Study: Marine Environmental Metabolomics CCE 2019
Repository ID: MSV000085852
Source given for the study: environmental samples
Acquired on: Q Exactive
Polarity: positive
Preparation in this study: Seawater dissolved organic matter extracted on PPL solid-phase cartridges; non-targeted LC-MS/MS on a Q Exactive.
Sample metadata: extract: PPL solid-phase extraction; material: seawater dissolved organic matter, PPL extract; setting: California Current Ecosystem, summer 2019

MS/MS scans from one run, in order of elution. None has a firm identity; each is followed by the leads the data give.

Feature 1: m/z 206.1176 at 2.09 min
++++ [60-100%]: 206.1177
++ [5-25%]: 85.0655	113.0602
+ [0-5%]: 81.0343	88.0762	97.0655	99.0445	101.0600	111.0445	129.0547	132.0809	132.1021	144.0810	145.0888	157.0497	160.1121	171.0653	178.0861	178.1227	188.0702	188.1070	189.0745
Likely formula C12H15NO2 ([M+H]+, ion C12H16NO2+). Estimated probability 0.70.
Fragment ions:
- 81.0343 C5H5O+
- 85.0655 C5H9O+
- 88.0762 C4H10NO+
- 97.0655 C6H9O+
- 99.0445 C5H7O2+
- 101.0600 C5H9O2+
- 111.0445 C6H7O2+ (loss of C6H9N)
- 113.0602 C6H9O2+ (loss of C6H7N)
- 132.0809 C9H10N+ (loss of C3H6O2)
- 144.0810 C10H10N+ (loss of C2H6O2)
- 145.0888 C10H11N+•
- 160.1121 C11H14N+ (loss of CH2O2)
- 178.0861 C10H12NO2+ (loss of C2H4)
- 178.1227 C11H16NO+ (loss of CO)
- 188.1070 C12H14NO+ (loss of H2O)
- 206.1177 C12H16NO2+ precursor

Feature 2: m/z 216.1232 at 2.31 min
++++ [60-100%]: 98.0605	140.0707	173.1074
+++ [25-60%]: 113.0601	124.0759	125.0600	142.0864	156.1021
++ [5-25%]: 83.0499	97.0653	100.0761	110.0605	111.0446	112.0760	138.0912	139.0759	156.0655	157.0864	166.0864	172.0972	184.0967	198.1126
Mass differences fit CH4O to 184.0967, C2H4O2 to 156.1021, C3H9NO2 to 125.0600. Small ions: 173.1074 C11H13N2+, 172.0972 C8H14NO3+, 157.0864 C8H13O3+, 156.1021 C8H14NO2+, 142.0864 C7H12NO2+, 140.0707 C7H10NO2+, 139.0759 C8H11O2+, 125.0600 C7H9O2+, 124.0759 C7H10NO+, 113.0601 C6H9O2+, 112.0760 C6H10NO+, 111.0446 C6H7O2+, 110.0605 C6H8NO+, 100.0761 C5H10NO+, 98.0605 C5H8NO+, 97.0653 C6H9O+, 83.0499 C5H7O+. No confident formula. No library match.

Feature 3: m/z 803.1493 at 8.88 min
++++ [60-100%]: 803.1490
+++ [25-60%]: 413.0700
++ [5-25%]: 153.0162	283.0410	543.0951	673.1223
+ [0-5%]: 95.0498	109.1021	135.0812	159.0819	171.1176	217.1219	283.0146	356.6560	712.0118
Small ions: 171.1176 C13H15+, 135.0812 C9H11O+, 95.0498 C6H7O+. No confident formula. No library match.
